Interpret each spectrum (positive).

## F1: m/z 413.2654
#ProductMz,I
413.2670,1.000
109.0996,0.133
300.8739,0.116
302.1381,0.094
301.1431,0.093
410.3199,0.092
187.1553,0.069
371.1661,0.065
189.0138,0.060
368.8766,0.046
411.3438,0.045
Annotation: Ion C24H38NaO4+, likely [M+Na]+ of C24H38O4; structure open. Eluted at 11.1 min.

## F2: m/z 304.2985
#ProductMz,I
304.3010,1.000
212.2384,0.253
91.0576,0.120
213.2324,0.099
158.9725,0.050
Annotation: Ion formula C21H38N+; adduct and structure open. Eluted at 12.3 min.

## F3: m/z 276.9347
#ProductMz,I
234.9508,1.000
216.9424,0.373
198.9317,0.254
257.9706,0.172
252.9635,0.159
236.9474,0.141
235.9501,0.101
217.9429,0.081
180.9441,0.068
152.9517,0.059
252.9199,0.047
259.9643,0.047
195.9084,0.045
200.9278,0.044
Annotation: Reads as inorganic or metal-containing ion. Eluted at 13.5 min.

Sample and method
Acquired on: maXis
Run details: time: day 14 (visit 2); method: C18 reversed-phase UPLC, maXis Q-TOF, positive ESI; clinical group: chronic periodontitis
Study: Periodontitis
